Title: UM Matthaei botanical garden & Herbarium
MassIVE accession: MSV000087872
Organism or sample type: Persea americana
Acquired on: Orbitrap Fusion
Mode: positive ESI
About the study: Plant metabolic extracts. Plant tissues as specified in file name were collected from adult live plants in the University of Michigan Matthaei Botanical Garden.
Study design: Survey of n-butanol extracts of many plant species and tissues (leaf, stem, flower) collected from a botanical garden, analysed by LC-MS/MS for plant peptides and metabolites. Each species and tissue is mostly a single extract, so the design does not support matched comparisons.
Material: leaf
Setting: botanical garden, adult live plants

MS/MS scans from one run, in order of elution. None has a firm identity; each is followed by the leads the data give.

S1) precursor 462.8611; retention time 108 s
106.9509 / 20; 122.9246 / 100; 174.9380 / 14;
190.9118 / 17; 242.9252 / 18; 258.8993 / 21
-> Reads as inorganic or metal-containing ion.

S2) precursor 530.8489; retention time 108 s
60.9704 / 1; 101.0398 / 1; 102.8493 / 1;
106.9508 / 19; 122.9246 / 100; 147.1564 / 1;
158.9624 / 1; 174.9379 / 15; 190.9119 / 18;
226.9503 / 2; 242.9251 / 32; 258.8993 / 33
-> Reads as inorganic or metal-containing ion.

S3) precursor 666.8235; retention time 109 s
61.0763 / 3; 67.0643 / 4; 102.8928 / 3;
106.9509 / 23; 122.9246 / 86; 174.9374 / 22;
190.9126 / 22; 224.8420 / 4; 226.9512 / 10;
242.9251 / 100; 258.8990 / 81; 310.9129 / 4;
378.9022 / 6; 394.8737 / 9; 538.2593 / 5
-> Reads as inorganic or metal-containing ion.

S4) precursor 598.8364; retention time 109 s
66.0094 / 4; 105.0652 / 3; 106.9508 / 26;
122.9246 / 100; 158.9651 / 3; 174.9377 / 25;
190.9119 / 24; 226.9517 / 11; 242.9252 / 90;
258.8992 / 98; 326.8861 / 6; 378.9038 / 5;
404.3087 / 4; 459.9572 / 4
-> Reads as inorganic or metal-containing ion.

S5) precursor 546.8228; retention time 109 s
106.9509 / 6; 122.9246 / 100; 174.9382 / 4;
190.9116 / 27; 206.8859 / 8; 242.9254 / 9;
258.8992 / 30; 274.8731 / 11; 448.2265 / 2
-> Reads as inorganic or metal-containing ion.

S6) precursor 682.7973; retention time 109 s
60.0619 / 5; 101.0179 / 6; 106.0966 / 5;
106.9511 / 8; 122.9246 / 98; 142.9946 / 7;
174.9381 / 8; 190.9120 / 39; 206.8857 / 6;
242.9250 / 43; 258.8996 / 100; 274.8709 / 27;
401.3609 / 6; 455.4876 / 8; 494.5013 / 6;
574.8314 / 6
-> Reads as inorganic or metal-containing ion.

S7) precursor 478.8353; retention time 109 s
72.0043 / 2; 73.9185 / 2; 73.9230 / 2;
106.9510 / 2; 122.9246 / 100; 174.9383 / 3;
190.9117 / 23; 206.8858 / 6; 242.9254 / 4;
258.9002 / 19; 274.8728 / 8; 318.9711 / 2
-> Reads as inorganic or metal-containing ion.

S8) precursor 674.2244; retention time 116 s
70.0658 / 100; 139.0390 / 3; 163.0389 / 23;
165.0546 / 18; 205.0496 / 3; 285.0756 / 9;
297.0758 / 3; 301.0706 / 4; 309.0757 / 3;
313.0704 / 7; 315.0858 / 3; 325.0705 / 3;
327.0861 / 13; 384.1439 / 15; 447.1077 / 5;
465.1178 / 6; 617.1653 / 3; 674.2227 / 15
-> Low-mass fragments fit 70.0658 C4H8N+. Tentative formulas, best first: C36H36NO12+ (score 0.42, explains 100%).

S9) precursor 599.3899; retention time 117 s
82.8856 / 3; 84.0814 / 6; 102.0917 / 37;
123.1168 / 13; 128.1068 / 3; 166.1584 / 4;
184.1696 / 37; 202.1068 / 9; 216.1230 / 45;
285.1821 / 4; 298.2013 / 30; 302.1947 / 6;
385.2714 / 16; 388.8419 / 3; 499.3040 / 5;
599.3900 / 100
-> Low-mass fragments fit 166.1584 C11H20N+, 123.1168 C9H15+, 102.0917 C5H12NO+, 84.0814 C5H10N+. Tentative formulas, best first: C31H55N2O9+ (score 0.31, explains 88%).

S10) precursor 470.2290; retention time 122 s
72.0813 / 3 C4H10N+; 129.1383 / 1; 131.0706 / 1;
138.0911 / 2; 146.1647 / 2; 163.0388 / 20 C9H7O3+;
203.1184 / 1; 220.0968 / 67 C12H14NO3+; 234.1120 / 7 C13H16NO3+;
237.1235 / 3 C12H17N2O3+; 283.0880 / 1; 291.1703 / 10 C16H23N2O3+;
308.1965 / 51 C16H26N3O3+; 334.1759 / 2; 372.2843 / 1;
452.2187 / 2; 453.2025 / 3 C25H29N2O6+ (loss of NH3); 470.2286 / 100 precursor
-> Tentatively NCCCN(CCCCNC(=O)C=Cc1ccc(O)c(O)c1)C(=O)C=Cc1ccc(O)c(O)c1 or a related isomer (C25H31N3O6, [M+H]+).
Ranked candidates for C25H31N3O6 [M+H]+: Di-caffeoyl-spermidine, O=C(C=Cc1ccc(O)c(O)c1)NCCCCNCCCNC(=O)C=Cc1ccc(O)c(O)c1 30% | NCCCCN(CCCNC(=O)C=Cc1ccc(O)c(O)c1)C(=O)C=Cc1ccc(O)c(O)c1 11% | NCCCN(CCCCNC(=O)C=Cc1ccc(O)c(O)c1)C(=O)C=Cc1ccc(O)c(O)c1 6% | something else 53%

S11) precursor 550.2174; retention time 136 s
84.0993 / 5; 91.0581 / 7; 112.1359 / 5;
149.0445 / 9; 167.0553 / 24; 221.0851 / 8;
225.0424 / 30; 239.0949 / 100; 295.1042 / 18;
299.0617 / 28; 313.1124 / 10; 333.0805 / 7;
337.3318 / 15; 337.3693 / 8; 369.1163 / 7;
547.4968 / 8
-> Reads as siloxane background ion.

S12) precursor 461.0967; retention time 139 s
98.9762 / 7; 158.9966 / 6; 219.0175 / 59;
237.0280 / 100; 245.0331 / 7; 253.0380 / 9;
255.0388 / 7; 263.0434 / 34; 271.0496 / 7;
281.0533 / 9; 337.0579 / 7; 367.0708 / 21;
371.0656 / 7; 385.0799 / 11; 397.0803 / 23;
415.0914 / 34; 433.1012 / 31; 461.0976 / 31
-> Reads as metal adduct ion.

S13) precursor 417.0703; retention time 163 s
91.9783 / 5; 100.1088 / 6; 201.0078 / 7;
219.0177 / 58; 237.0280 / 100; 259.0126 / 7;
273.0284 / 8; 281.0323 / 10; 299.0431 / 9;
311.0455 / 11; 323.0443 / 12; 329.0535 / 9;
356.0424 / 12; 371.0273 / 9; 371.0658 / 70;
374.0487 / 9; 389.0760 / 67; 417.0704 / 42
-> Reads as metal adduct ion.

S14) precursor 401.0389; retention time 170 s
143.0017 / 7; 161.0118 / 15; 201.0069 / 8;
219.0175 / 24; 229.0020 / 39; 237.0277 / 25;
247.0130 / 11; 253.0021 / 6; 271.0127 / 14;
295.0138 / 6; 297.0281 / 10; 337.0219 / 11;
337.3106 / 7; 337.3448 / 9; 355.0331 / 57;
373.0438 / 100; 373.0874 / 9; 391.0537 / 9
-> Reads as metal adduct ion.

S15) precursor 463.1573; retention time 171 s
61.0827 / 3; 64.8915 / 3; 175.8367 / 4;
205.0466 / 22 C9H10NaO4+; 266.0765 / 16 C11H15NaO6+•; 337.2994 / 4;
463.1571 / 100 precursor
-> Ion formula probably C21H28NaO10+.

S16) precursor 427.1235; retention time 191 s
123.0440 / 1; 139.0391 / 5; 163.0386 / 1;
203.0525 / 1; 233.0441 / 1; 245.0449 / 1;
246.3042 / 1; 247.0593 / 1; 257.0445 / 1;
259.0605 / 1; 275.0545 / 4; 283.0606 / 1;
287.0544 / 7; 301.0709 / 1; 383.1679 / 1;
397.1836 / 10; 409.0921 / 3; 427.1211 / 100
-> Neutral losses: C6H12O6 to 247.0593. Low-mass fragments fit 139.0391 C7H7O3+, 123.0440 C7H7O2+.

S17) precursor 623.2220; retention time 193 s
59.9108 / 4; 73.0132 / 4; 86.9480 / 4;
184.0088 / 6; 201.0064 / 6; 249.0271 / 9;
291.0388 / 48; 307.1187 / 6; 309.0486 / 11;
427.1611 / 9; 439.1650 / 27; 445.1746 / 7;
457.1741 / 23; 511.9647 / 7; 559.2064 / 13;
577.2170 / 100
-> Neutral losses: CH2O2 to 577.2170, CH2O2 + H2O to 559.2064. Tentative formulas, best first: C32H35N2O11+ (score 0.19, explains 85%); C25H40N2O14P+ (score 0.13, explains 85%).

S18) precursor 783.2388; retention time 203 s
123.0441 / 11 C7H7O2+; 127.0393 / 41 C6H7O3+; 139.0393 / 18 C7H7O3+;
146.0604 / 9 C9H8NO+; 163.0396 / 17 C9H7O3+; 188.0705 / 100 C11H10NO2+;
205.0970 / 29 C11H13N2O2+; 241.0215 / 7; 259.0619 / 7;
271.0600 / 18 C15H11O5+; 275.0555 / 20 C14H11O6+; 287.0549 / 16 C15H11O6+;
289.0706 / 24 C15H13O6+; 291.0858 / 28 C15H15O6+; 301.0706 / 13 C16H13O6+;
409.0923 / 24 C22H17O8+; 427.1038 / 19 C22H19O9+; 570.7448 / 7
-> Ion formula probably C41H39N2O14+.

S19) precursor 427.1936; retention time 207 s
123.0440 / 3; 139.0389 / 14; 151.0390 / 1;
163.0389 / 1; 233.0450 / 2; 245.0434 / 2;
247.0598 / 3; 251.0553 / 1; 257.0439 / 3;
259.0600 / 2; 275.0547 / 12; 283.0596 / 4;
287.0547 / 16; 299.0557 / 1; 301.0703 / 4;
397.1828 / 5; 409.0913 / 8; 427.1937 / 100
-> Neutral losses: CH2O to 397.1828. Low-mass fragments fit 139.0389 C7H7O3+, 123.0440 C7H7O2+.

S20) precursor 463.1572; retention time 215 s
205.0471 / 22 C9H10NaO4+; 251.0526 / 1; 266.0759 / 13 C11H15NaO6+•;
267.0829 / 2 C11H16NaO6+; 279.0836 / 1 C12H16NaO6+; 415.1364 / 1 C20H24NaO8+ (loss of CH4O2);
433.1458 / 1; 448.1378 / 1; 463.1571 / 100 precursor
-> Tentatively COc1cc(C(O)C(CO)Oc2c(OC)cc(C(O)C(O)CO)cc2OC)ccc1O (C21H28O10, [M+Na]+).
Ranked candidates for C21H28O10 [M+Na]+: COc1cc(C(O)C(CO)Oc2c(OC)cc(C(O)C(O)CO)cc2OC)ccc1O 61% | something else 39%

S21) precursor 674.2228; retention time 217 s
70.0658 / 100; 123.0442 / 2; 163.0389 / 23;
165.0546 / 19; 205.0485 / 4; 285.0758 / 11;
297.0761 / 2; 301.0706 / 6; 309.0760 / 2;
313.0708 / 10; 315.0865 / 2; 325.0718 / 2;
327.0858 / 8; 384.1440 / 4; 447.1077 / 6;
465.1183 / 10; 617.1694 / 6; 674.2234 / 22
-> Low-mass fragments fit 70.0658 C4H8N+. Tentative formulas, best first: C36H36NO12+ (score 0.44, explains 97%).

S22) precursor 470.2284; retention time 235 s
72.0814 / 1; 129.1386 / 1; 163.0389 / 7 C9H7O3+;
220.0967 / 39 C12H14NO3+; 229.0680 / 1; 234.1123 / 4 C13H16NO3+;
237.1232 / 1; 290.1857 / 1; 291.1699 / 3 C16H23N2O3+;
308.1965 / 27 C16H26N3O3+; 317.0846 / 6; 318.0869 / 9;
338.0922 / 1; 438.1069 / 1; 452.2173 / 1;
453.2016 / 1; 470.2280 / 100 precursor
-> Tentatively NCCCN(CCCCNC(=O)C=Cc1ccc(O)c(O)c1)C(=O)C=Cc1ccc(O)c(O)c1 or a related isomer (C25H31N3O6, [M+H]+).
Ranked candidates for C25H31N3O6 [M+H]+: Di-caffeoyl-spermidine, O=C(C=Cc1ccc(O)c(O)c1)NCCCCNCCCNC(=O)C=Cc1ccc(O)c(O)c1 30% | NCCCCN(CCCNC(=O)C=Cc1ccc(O)c(O)c1)C(=O)C=Cc1ccc(O)c(O)c1 11% | NCCCN(CCCCNC(=O)C=Cc1ccc(O)c(O)c1)C(=O)C=Cc1ccc(O)c(O)c1 6% | something else 53%

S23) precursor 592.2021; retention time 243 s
70.0658 / 5 C4H8N+; 96.0448 / 5 C5H6NO+; 114.0552 / 100 C5H8NO2+;
123.0442 / 2; 165.0545 / 3; 177.0545 / 31 C10H9O3+;
260.0919 / 1; 278.1020 / 1; 329.1016 / 36 C18H17O6+;
386.1599 / 2; 412.1394 / 1; 430.1493 / 41 C22H24NO8+;
592.2052 / 2 precursor
-> Ion formula probably C28H34NO13+.

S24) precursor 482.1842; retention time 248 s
137.0597 / 41 C8H9O2+; 151.0754 / 38 C9H11O2+; 161.0596 / 33 C10H9O2+;
162.0675 / 9; 163.0750 / 47 C10H11O2+; 179.0707 / 8 C10H11O3+;
181.0854 / 27 C10H13O3+; 184.0734 / 7; 189.0911 / 48 C12H13O2+;
193.0317 / 9 C10H9O2S+; 207.1017 / 100 C12H15O3+; 219.1017 / 10 C13H15O3+;
285.1115 / 8 C17H17O4+; 287.1275 / 41 C17H19O4+; 311.1273 / 25 C19H19O4+;
313.1431 / 23 C19H21O4+; 331.1539 / 25 C19H23O5+; 343.1534 / 9 C20H23O5+
-> Ion formula probably C23H32NO8S+.

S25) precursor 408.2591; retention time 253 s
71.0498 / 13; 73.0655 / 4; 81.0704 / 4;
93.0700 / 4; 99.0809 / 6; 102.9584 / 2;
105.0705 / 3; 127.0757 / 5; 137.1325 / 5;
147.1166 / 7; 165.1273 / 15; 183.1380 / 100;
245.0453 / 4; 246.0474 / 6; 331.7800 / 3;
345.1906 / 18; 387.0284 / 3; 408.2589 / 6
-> Tentative formulas, best first: C19H38NO8+ (score 0.88, explains 81%). Top candidate: [M+NH4]+ of C19H34O8. Assuming C19H38NO8+: assigned ions: 345.1906 C17H29O7+, 183.1380 C11H19O2+, 165.1273 C11H17O+, 147.1166 C11H15+, 137.1325 C10H17+, 127.0757 C7H11O2+, 99.0809 C6H11O+, 93.0700 C7H9+, 71.0498 C4H7O+.
